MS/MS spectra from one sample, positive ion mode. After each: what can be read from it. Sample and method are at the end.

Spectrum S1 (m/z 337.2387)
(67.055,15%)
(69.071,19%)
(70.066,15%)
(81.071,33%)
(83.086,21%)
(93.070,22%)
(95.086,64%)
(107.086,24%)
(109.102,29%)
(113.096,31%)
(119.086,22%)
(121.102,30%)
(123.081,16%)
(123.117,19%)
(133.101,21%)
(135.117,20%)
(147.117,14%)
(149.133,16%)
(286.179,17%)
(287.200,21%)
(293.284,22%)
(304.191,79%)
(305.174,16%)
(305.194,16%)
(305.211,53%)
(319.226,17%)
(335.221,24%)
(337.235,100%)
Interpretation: Losses from the precursor: CH4O to 305.211. By mass alone: 113.096 C7H13O+, 95.086 C7H11+, 81.071 C6H9+. Formula: undetermined. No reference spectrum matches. Retention 10.3 min.

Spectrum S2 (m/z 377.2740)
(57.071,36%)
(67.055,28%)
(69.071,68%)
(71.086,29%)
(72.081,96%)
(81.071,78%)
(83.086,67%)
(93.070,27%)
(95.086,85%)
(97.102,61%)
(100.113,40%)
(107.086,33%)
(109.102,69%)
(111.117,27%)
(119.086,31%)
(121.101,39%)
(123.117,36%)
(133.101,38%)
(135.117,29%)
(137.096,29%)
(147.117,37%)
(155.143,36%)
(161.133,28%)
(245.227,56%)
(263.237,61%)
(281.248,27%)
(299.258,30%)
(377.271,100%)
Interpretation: By mass alone: 95.086 C7H11+, 81.071 C6H9+, 72.081 C4H10N+. Formula: undetermined. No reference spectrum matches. Retention 10.3 min.

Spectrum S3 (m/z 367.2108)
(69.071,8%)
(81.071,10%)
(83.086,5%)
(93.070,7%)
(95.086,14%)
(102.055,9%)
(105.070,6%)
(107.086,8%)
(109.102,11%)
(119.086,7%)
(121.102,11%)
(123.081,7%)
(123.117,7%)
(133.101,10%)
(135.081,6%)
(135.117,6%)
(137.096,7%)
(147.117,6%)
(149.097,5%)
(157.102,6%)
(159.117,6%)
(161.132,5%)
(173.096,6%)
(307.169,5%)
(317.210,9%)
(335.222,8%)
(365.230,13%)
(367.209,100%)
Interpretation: Tentative composition C18H32NaO6+. Retention 10.3 min.

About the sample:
Listed for the study as a whole: Synechococcus, environmental samples
MS platform: Q Exactive HF-X
Preparation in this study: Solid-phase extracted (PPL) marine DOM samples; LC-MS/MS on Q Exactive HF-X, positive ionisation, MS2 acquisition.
Method: positive mode, MS2, Q Exactive HF-X
Title: DOM Interlab-LCMS 2021 - lab 18
